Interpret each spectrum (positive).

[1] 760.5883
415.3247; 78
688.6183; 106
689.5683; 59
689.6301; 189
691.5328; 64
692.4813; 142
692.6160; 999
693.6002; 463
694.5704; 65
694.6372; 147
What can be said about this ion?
Tentative composition C42H83NO8P+. This scan alone may not settle the call. Much of the strong signal is not assigned to this ion. Observed at 646 s.

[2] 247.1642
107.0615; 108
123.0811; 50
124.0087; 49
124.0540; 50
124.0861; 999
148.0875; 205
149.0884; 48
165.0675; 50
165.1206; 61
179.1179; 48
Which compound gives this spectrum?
Tentative composition C12H19N6+. (p = 0.74). Observed at 732 s.
Peak assignments: 148.0875 = C8H10N3+ (C4H9N3 lost); 124.0861 = C6H10N3+; 107.0615 = C6H7N2+

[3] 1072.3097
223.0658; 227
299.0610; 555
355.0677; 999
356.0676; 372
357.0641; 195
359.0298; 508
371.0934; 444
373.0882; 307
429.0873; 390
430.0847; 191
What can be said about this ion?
Reads as siloxane background ion. This scan alone may not settle the call. (p = 0.93). Observed at 640 s.

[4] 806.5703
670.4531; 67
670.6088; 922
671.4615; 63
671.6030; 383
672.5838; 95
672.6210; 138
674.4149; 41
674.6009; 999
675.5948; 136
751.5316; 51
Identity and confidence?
A weak lead: PC 38:6, C46H80NO8P, [M+H]+. This scan alone may not settle the call. (p = 0.60). Observed at 685 s.
Peak assignments: 751.5316 = C43H76O8P+ (C3H5N lost); 675.5948 = C43H79O5+; 671.6030 = C44H79O4+; 671.4615 = C37H68O8P+

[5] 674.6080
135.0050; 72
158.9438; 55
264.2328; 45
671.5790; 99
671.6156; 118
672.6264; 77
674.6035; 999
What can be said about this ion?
Reads as inorganic or metal-containing ion. This scan alone may not settle the call. (p = 0.78). Observed at 678 s.

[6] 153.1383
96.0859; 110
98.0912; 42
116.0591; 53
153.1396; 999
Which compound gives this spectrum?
Tentative composition C9H17N2+. This scan alone may not settle the call. Observed at 690 s.

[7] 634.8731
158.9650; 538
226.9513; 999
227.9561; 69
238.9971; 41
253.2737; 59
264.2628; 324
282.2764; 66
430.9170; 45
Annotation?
Reads as inorganic or metal-containing ion. (p = 0.80). Observed at 729 s.

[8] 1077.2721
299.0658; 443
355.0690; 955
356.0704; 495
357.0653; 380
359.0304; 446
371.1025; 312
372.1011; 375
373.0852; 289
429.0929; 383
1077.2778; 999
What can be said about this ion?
Reads as siloxane background ion. (p = 0.95). Observed at 641 s.

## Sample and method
Source given for the study: animalia
Acquired on: maXis
Preparation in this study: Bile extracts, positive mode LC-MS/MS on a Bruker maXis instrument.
Method: positive mode LC-MS/MS, maXis
Material: bile
Dataset: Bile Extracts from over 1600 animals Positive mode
